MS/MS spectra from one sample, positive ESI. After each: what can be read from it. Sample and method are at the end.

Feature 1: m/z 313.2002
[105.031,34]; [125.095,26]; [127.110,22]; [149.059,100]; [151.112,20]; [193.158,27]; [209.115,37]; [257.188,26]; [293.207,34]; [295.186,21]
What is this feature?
Best ion formula, uncertain: C17H29O5+. Confidence 0.69. tR 3.8 min.
Peak assignments: 105.031 = C7H5O+; 125.095 = C8H13O+ (C9H16O4 lost); 127.110 = C8H15O+ (C9H14O4 lost); 149.059 = C9H9O2+ (C8H20O3 lost); 151.112 = C10H15O+ (C7H14O4 lost); 193.158 = C13H21O+ (C4H8O4 lost); 209.115 = C12H17O3+ (C5H12O2 lost); 295.186 = C17H27O4+ (H2O lost)
Structure candidates for C17H28O5 [M+H]+, most likely first: 0.30 Arteether, CCOC1OC2OC3(C)CCC4C(C)CCC(C1C)C24OO3; 0.04 COC1OC2OC3(C)CCC4C(C)CCC(C1(C)C)C24OO3; 0.66 none of these

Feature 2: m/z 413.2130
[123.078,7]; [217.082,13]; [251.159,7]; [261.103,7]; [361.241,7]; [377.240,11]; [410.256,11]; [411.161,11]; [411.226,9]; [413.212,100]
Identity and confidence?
Composition C19H34NaO8+; not identified further. Another ion of the same compound would help confirm this. tR 3.9 min.

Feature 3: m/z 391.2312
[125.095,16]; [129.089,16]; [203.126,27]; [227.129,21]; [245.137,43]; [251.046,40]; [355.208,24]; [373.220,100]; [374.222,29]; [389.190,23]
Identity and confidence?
Best ion formula, uncertain: C19H35O8+. tR 3.9 min.
Peak assignments: 125.095 = C8H13O+; 129.089 = C7H13O2+; 203.126 = C10H19O4+ (C9H16O4 lost); 227.129 = C12H19O4+ (C7H16O4 lost); 245.137 = C12H21O5+ (C7H14O3 lost); 355.208 = C19H31O6+ (2 H2O lost); 373.220 = C19H33O7+ (H2O lost)

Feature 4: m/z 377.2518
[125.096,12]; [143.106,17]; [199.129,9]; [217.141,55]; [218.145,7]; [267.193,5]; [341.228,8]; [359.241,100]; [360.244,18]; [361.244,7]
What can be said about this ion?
Best ion formula, uncertain: C19H37O7+. tR 3.9 min.
Peak assignments: 125.096 = C8H13O+; 143.106 = C8H15O2+; 217.141 = C11H21O4+ (C8H16O3 lost); 267.193 = C16H27O3+ (C3H10O4 lost); 341.228 = C19H33O5+ (2 H2O lost); 359.241 = C19H35O6+ (H2O lost)

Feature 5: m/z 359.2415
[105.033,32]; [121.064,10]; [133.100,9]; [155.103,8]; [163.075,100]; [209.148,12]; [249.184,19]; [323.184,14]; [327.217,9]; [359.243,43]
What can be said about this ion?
Best ion formula, uncertain: C19H35O6+. tR 3.9 min.
Peak assignments: 105.033 = C7H5O+; 121.064 = C8H9O+; 133.100 = C10H13+; 163.075 = C10H11O2+ (C9H24O4 lost); 249.184 = C16H25O2+ (C3H10O4 lost); 327.217 = C18H31O5+ (CH4O lost); 359.243 = precursor

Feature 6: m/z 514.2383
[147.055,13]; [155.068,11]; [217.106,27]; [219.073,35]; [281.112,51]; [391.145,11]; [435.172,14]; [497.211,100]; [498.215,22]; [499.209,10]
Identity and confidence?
Likely formula C23H32N2O10 ([M+NH4]+, ion C23H36N3O10+). This scan alone may not settle the call. Confidence 0.72. tR 4.0 min.
Peak assignments: 147.055 = C8H7N2O+; 217.106 = C10H17O5+; 281.112 = C13H17N2O5+; 435.172 = C21H27N2O8+ (C2H9NO2 lost); 497.211 = C23H33N2O10+ (NH3 lost)

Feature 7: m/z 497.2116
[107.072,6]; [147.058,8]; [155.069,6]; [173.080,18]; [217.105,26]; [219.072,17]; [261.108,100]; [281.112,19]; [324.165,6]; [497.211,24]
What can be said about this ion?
Best ion formula, uncertain: C23H33N2O10+. Another ion of the same compound would help confirm this. Confidence 0.51. tR 4.0 min.
Peak assignments: 155.069 = C8H11O3+; 173.080 = C8H13O4+; 217.105 = C10H17O5+; 281.112 = C13H17N2O5+; 324.165 = C13H26NO8+ (C10H7NO2 lost); 497.211 = precursor

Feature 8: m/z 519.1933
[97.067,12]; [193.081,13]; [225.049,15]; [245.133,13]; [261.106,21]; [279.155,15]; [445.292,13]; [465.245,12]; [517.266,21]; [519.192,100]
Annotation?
Best ion formula, uncertain: C23H32N2NaO10+. Another ion of the same compound would help confirm this. Confidence 0.72. tR 4.0 min.

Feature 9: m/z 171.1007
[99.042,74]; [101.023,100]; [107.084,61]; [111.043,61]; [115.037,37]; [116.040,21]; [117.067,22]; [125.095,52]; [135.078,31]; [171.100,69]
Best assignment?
Likely formula C9H14O3 ([M+H]+, ion C9H15O3+). Confidence 0.90. tR 4.0 min.
Peak assignments: 99.042 = C5H7O2+ (C4H8O lost); 101.023 = C4H5O3+ (C5H10 lost); 107.084 = C8H11+ (CH2O2 + H2O lost); 111.043 = C6H7O2+ (C3H8O lost); 115.037 = C5H7O3+ (C4H8 lost); 117.067 = C9H9+ (3 H2O lost); 125.095 = C8H13O+ (CH2O2 lost); 135.078 = C9H11O+ (2 H2O lost); 171.100 = precursor

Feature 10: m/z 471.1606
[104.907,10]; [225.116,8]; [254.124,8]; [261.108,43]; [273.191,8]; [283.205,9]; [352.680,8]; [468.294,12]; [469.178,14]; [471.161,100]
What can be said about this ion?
Best ion formula, uncertain: C20H32KO10+. Another ion of the same compound would help confirm this. tR 4.1 min.

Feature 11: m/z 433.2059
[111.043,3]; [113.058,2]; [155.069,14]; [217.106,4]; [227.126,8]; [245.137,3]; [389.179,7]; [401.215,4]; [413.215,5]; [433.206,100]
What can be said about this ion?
Likely formula C20H32O10 ([M+H]+, ion C20H33O10+). Confidence 0.73. tR 4.1 min.
Peak assignments: 111.043 = C6H7O2+; 113.058 = C6H9O2+; 155.069 = C8H11O3+; 217.106 = C10H17O5+; 227.126 = C12H19O4+; 245.137 = C12H21O5+ (C8H12O5 lost); 389.179 = C18H29O9+ (C2H4O lost); 433.206 = precursor
Structure candidates for C20H32O10 [M+H]+, most likely first: 0.49 1,4,7,14,17,20-hexaoxacyclohexacosane-8,13,21,26-tetrone, O=C1CCCCC(=O)OCCOCCOC(=O)CCCCC(=O)OCCOCCO1; 0.51 none of these

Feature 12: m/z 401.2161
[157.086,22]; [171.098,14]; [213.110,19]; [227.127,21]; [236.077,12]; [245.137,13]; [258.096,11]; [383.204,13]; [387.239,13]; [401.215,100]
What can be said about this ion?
Best ion formula, uncertain: C20H33O8+. This scan alone may not settle the call. tR 4.1 min.

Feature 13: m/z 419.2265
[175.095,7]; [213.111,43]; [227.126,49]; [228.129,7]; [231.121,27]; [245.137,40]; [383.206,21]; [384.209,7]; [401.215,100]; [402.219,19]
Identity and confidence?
Best ion formula, uncertain: C20H35O9+. tR 4.1 min.
Peak assignments: 175.095 = C8H15O4+; 213.111 = C11H17O4+; 227.126 = C12H19O4+ (C8H16O5 lost); 231.121 = C11H19O5+ (C9H16O4 lost); 245.137 = C12H21O5+ (C8H14O4 lost); 383.206 = C20H31O7+ (2 H2O lost); 401.215 = C20H33O8+ (H2O lost)

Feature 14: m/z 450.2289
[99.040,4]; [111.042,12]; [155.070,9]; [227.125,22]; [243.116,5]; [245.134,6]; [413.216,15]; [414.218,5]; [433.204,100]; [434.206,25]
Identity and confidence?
Likely formula C20H32O10 ([M+NH4]+, ion C20H36NO10+). Confidence 0.81. tR 4.1 min.
Peak assignments: 111.042 = C6H7O2+; 155.070 = C8H11O3+; 227.125 = C12H19O4+; 243.116 = C19H15+; 245.134 = C12H21O5+; 433.204 = C20H33O10+ (NH3 lost)
Structure candidates for C20H32O10 [M+NH4]+, most likely first: 0.53 1,4,7,14,17,20-hexaoxacyclohexacosane-8,13,21,26-tetrone, O=C1CCCCC(=O)OCCOCCOC(=O)CCCCC(=O)OCCOCCO1; 0.09 C1COC2COC3C(COC23)OCCOCCOC2COC3C(COC23)OCCO1; 0.38 none of these

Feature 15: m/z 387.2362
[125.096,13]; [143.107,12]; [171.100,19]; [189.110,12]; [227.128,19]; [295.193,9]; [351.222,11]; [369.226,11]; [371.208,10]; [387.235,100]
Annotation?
Best ion formula, uncertain: C20H35O7+. Another ion of the same compound would help confirm this. Confidence 0.85. tR 4.1 min.
Peak assignments: 125.096 = C8H13O+; 143.107 = C8H15O2+; 171.100 = C9H15O3+; 189.110 = C9H17O4+ (C11H18O3 lost); 227.128 = C12H19O4+ (C8H16O3 lost); 369.226 = C20H33O6+ (H2O lost); 371.208 = C19H31O7+ (CH4 lost); 387.235 = precursor

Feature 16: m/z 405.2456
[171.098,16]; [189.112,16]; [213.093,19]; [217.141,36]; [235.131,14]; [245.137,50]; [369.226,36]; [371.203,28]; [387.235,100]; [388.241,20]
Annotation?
Best ion formula, uncertain: C20H37O8+. tR 4.1 min.
Peak assignments: 189.112 = C9H17O4+; 213.093 = C7H17O7+ (C13H20O lost); 217.141 = C11H21O4+ (C9H16O4 lost); 245.137 = C12H21O5+ (C8H16O3 lost); 369.226 = C20H33O6+ (2 H2O lost); 371.203 = C19H31O7+ (CH6O lost); 387.235 = C20H35O7+ (H2O lost)

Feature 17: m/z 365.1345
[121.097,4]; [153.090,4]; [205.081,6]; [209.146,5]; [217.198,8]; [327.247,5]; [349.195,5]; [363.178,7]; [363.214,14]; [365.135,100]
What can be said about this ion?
Best ion formula, uncertain: C20H22NaO5+. Another ion of the same compound would help confirm this. tR 4.1 min.

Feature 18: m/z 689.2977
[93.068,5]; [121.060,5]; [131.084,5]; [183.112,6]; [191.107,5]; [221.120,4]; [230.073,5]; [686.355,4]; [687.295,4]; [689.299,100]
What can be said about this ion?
Likely formula C30H50O16 ([M+Na]+, ion C30H50NaO16+). Likely class: Carboxylic acids and derivatives. Another ion of the same compound would help confirm this. Confidence 0.89. tR 4.1 min.
Peak assignments: 121.060 = C6H10NaO+; 131.084 = C10H11+; 191.107 = C12H15O2+

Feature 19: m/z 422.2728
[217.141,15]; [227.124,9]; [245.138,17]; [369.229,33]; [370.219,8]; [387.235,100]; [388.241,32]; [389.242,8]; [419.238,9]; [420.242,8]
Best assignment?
Likely formula C21H34F2O5 ([M+NH4]+, ion C21H38F2NO5+). This scan alone may not settle the call. Confidence 0.70. tR 4.1 min.
Peak assignments: 245.138 = C12H21O5+ (C9H17F2N lost); 370.219 = C20H30F2NO3+ (CH8O2 lost); 387.235 = C21H33F2O4+ (H2O + NH3 lost)
Structure candidates for C21H34F2O5 [M+NH4]+, most likely first: 0.30 cobiprostone, CCC(C)CC(F)(F)C1(O)CCC2C(CC(=O)C2CCCCCCC(=O)O)O1; 0.70 none of these

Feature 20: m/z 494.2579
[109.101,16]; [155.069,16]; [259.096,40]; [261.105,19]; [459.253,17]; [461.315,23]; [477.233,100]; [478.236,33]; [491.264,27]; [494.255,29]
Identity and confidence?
Likely formula C22H36O11 ([M+NH4]+, ion C22H40NO11+). This scan alone may not settle the call. Confidence 0.87. tR 4.1 min.
Peak assignments: 109.101 = C8H13+; 155.069 = C8H11O3+; 259.096 = C15H15O4+; 477.233 = C22H37O11+ (NH3 lost); 494.255 = precursor

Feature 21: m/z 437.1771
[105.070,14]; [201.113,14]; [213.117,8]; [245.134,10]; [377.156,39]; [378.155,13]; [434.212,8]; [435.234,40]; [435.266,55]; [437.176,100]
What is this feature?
Best ion formula, uncertain: C20H30NaO9+. This scan alone may not settle the call. tR 4.2 min.

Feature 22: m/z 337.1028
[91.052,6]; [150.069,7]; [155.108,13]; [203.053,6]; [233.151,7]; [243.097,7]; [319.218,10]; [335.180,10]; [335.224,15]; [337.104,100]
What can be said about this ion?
Best ion formula, uncertain: C18H18NaO5+. Another ion of the same compound would help confirm this. tR 4.2 min.

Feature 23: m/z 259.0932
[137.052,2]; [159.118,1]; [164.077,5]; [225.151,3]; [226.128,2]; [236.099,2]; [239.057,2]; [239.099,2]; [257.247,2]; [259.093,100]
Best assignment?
Composition C13H16NaO4+; not identified further. Another ion of the same compound would help confirm this. tR 4.2 min.

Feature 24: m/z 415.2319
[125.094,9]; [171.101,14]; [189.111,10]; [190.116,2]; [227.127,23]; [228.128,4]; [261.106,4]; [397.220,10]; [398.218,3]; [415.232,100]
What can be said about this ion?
Best ion formula, uncertain: C21H35O8+. Possibly formed in the source. Confidence 0.82. tR 4.2 min.
Peak assignments: 125.094 = C8H13O+; 171.101 = C9H15O3+; 189.111 = C9H17O4+; 227.127 = C12H19O4+ (C9H16O4 lost); 397.220 = C21H33O7+ (H2O lost)

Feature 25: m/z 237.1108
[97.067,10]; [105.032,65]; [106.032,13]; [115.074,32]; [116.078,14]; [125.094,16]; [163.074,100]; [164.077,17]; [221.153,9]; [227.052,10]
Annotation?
Likely formula C13H16O4 ([M+H]+, ion C13H17O4+). This scan alone may not settle the call. Confidence 0.81. tR 4.2 min.
Peak assignments: 105.032 = C7H5O+ (C6H12O3 lost); 115.074 = C6H11O2+ (C7H6O2 lost); 125.094 = C8H13O+ (C5H4O3 lost); 163.074 = C10H11O2+ (C3H6O2 lost)
Structure candidates for C13H16O4 [M+H]+, most likely first: 0.09 3-propanoyloxypropyl benzoate, CCC(=O)OCCCOC(=O)c1ccccc1; 0.04 CC(=O)COCC(C)OC(=O)c1ccccc1 (in silico); 0.87 none of these

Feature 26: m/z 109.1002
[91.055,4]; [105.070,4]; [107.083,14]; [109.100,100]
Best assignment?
Best ion formula, uncertain: C8H13+. This scan alone may not settle the call. tR 4.3 min.

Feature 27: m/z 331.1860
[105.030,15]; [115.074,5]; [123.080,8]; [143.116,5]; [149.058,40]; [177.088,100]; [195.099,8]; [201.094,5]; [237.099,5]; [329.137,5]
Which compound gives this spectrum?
Best ion formula, uncertain: C18H28NaO4+. This scan alone may not settle the call. Confidence 0.84. tR 4.3 min.
Peak assignments: 105.030 = C5H6NaO+; 115.074 = C6H11O2+; 123.080 = C8H11O+; 177.088 = C9H14NaO2+ (C9H14O2 lost)

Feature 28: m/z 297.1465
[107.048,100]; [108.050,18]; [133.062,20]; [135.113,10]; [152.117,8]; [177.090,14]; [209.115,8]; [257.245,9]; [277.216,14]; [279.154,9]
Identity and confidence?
Best ion formula, uncertain: C19H21O3+. Confidence 0.63. tR 4.4 min.
Peak assignments: 107.048 = C7H7O+ (C12H14O2 lost); 133.062 = C9H9O+ (C10H12O2 lost); 177.090 = C11H13O2+ (C8H8O lost); 209.115 = C12H17O3+ (C7H4 lost)

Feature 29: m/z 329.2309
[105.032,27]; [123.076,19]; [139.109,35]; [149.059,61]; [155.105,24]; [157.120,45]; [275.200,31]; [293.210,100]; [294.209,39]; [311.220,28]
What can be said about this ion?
Best ion formula, uncertain: C18H33O5+. Confidence 0.61. tR 4.4 min.
Peak assignments: 105.032 = C7H5O+; 139.109 = C9H15O+ (C9H18O4 lost); 149.059 = C9H9O2+ (C9H24O3 lost); 155.105 = C9H15O2+ (C9H18O3 lost); 157.120 = C9H17O2+ (C9H16O3 lost); 275.200 = C18H27O2+ (3 H2O lost); 293.210 = C18H29O3+ (2 H2O lost); 311.220 = C18H31O4+ (H2O lost)

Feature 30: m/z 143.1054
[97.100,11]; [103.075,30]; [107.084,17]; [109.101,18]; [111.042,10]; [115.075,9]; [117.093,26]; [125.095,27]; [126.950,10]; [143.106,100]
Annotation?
Composition C8H15O2+; not identified further. tR 4.4 min.

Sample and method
Organism: Homo sapiens
MS platform: maXis
Material: skin swab
Project: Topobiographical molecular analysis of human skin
